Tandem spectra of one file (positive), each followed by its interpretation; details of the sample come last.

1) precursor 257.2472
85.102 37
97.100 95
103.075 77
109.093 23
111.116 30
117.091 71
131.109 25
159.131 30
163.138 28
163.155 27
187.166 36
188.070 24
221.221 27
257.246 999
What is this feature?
Ion formula C16H33O2+; adduct and structure open. RT 7.7 min.

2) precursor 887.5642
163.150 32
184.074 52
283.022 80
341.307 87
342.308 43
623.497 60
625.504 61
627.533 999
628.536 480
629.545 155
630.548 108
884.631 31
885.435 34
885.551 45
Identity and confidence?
Probably PI 38:4, C47H83O13P, as [M+H]+. A better scan would help confirm this. RT 7.8 min.
Peak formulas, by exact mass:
629.545 C41H73O4+
627.533 C41H71O4+
625.504 C37H69O7+
623.497 C34H72O7P+

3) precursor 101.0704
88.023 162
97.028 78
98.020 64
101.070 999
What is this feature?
Ion C4H9N2O+, likely [M+H]+ of C4H8N2O; structure open. RT 7.8 min.

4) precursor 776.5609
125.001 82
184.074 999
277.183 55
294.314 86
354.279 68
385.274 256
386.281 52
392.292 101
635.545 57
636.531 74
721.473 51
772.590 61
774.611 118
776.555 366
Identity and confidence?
Ion formula C45H79NO7P+; adduct and structure open. A better scan would help confirm this. RT 7.9 min.

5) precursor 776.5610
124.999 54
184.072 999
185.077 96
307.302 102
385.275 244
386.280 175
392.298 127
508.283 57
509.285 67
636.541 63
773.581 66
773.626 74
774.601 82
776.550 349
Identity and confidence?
Tentatively the lipid PE O-40:7 (C45H78NO7P, [M+H]+). A better scan would help confirm this. RT 7.9 min.
Peak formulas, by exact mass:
776.550 C45H79NO7P+ precursor
508.283 C27H43NO6P+
386.280 C21H41NO3P+
385.275 C28H35N+•
184.072 C5H15NO4P+
124.999 C2H6O4P+

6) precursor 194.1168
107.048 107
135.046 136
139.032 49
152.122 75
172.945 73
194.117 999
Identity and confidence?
Best ion formula, uncertain: C11H16NO2+. RT 7.9 min.

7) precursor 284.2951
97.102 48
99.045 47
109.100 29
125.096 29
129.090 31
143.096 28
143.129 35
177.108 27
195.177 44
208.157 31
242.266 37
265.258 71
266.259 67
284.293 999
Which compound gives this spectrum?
Best ion formula, uncertain: C18H38NO+. RT 7.9 min.

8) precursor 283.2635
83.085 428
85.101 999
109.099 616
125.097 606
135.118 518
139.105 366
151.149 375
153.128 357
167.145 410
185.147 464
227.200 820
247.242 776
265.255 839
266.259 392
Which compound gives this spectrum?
Precursor loses 2 H2O to 247.242, C4H8 to 227.200. By mass alone: 85.101 C6H13+, 83.085 C6H11+. RT 8.0 min.

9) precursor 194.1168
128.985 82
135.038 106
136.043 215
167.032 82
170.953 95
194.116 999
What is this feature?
Best ion formula, uncertain: C11H16NO2+. RT 8.0 min.

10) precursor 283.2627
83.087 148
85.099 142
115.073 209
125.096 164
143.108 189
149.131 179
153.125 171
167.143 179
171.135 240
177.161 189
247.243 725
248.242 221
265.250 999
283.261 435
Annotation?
Ion formula C18H35O2+; adduct and structure open. RT 8.0 min.

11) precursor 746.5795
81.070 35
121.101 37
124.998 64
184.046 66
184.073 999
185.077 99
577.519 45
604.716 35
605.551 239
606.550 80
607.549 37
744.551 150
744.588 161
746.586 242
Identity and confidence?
Tentatively the lipid SM 35:3;O3 (C40H77N2O7P, [M+NH4]+). RT 8.1 min.
Peak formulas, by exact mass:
746.586 C40H81N3O7P+ precursor
184.073 C5H15NO4P+
124.998 C4HN2O3+

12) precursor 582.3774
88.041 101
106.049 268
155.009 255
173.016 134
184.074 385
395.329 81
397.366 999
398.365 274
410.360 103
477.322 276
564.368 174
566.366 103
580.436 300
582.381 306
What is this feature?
Tentatively the lipid LPS 22:0 (C28H56NO9P, [M+H]+). RT 8.1 min.
Peak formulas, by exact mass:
582.381 C28H57NO9P+ precursor
410.360 C25H48NO3+
397.366 C25H49O3+
184.074 C5H15NO4P+
155.009 C3H8O5P+
106.049 C3H8NO3+

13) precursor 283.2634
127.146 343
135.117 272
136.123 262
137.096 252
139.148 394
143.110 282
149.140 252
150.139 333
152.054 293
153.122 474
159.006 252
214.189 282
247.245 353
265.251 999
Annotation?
Precursor loses H2O to 265.251. By mass alone: 139.148 C10H19+. RT 8.1 min.

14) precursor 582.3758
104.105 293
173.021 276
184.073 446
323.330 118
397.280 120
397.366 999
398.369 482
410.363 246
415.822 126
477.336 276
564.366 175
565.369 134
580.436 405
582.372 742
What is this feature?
Probably LPS 22:0, C28H56NO9P, as [M+H]+. A better scan would help confirm this. RT 8.1 min.
Peak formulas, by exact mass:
582.372 C28H57NO9P+ precursor
564.366 C28H55NO8P+ (loss of H2O)
410.363 C25H48NO3+
397.366 C25H49O3+
323.330 C22H43O+
184.073 C5H15NO4P+
173.021 C3H10O6P+

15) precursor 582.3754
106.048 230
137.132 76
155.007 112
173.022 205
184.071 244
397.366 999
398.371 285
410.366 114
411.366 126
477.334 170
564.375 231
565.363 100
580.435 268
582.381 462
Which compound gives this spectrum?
Best ion formula, uncertain: C28H57NO9P+. A better scan would help confirm this. RT 8.1 min.

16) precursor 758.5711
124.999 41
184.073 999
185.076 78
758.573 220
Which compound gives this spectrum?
Tentatively the lipid PC 34:2 (C42H80NO8P, [M+H]+). RT 8.2 min.
Peak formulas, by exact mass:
758.573 C42H81NO8P+ precursor
184.073 C5H15NO4P+
124.999 C2H6O4P+

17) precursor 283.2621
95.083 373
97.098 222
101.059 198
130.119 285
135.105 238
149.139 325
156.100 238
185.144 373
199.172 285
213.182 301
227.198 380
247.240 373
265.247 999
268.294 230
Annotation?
Best ion formula, uncertain: C18H35O2+. Much of the strong signal is not assigned to this ion. RT 8.2 min.

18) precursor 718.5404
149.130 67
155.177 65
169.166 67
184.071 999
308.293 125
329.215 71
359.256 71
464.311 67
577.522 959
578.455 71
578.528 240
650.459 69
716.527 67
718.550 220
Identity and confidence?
Ion formula C39H77NO8P+; adduct and structure open. A better scan would help confirm this. RT 8.3 min.

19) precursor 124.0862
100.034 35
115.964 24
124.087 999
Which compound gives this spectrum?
Ion formula C6H10N3+; adduct and structure open. A better scan would help confirm this. RT 8.3 min.

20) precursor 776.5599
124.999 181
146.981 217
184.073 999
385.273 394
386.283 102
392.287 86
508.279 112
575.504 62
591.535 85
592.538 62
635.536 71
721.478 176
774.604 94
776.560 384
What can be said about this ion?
Best ion formula, uncertain: C45H79NO7P+. RT 8.4 min.
Peak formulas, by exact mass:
776.560 C45H79NO7P+ precursor
508.279 C27H43NO6P+
386.283 C28H36N+
385.273 C25H37O3+
184.073 C5H15NO4P+
124.999 C2H6O4P+

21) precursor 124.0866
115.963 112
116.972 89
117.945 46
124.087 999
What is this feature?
Best ion formula, uncertain: C6H10N3+. RT 8.4 min.

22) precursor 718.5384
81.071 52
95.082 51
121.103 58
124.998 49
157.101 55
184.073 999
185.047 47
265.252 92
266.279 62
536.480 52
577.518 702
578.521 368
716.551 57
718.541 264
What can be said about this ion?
Ion formula C39H77NO8P+; adduct and structure open. A better scan would help confirm this. RT 8.4 min.
Peak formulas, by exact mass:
718.541 C39H77NO8P+ precursor
577.518 C37H69O4+
265.252 C18H33O+
184.073 C5H15NO4P+
157.101 C12H13+
124.998 C2H6O4P+

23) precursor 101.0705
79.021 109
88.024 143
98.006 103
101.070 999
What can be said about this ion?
Best ion formula, uncertain: C4H9N2O+. A better scan would help confirm this. RT 8.5 min.

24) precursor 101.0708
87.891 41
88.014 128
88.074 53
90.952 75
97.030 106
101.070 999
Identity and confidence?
Ion C4H9N2O+, likely [M+H]+ of C4H8N2O; structure open. RT 8.5 min.

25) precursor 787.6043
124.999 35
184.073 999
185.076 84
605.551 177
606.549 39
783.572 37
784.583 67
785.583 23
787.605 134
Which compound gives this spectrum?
Ion formula C44H85NO8P+; adduct and structure open. Class: Glycerophospholipids. The selected precursor is its M+1 isotope peak. RT 8.5 min.

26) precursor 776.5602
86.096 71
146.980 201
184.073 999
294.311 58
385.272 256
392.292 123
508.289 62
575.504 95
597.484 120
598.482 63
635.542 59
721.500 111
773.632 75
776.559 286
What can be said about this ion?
Best ion formula, uncertain: C45H79NO7P+. RT 8.5 min.
Peak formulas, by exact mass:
776.559 C45H79NO7P+ precursor
721.500 C41H72NO7P+•
392.292 C20H43NO4P+
385.272 C25H37O3+
184.073 C5H15NO4P+
86.096 C5H12N+

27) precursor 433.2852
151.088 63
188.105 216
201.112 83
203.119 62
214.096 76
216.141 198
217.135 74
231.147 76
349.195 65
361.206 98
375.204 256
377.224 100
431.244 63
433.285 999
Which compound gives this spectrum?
Best ion formula, uncertain: C28H37N2O2+. A better scan would help confirm this. RT 8.6 min.

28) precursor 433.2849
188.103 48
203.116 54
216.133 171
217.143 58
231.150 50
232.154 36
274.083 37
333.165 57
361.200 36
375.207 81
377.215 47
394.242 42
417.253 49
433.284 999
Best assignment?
Best ion formula, uncertain: C28H37N2O2+. RT 8.6 min.

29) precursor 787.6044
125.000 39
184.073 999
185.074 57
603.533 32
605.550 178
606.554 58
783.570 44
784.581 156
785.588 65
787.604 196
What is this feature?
Ion formula C44H85NO8P+; adduct and structure open. The selected precursor is its M+1 isotope peak. RT 8.6 min.

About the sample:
Sample origin: Mus musculus
Acquired on: maXis
Study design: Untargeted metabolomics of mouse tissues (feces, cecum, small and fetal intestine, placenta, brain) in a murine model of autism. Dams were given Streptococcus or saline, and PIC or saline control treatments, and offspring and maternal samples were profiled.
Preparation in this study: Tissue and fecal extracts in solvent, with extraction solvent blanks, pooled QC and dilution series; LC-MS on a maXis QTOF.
Study: CalTech murine model autism study
Accession: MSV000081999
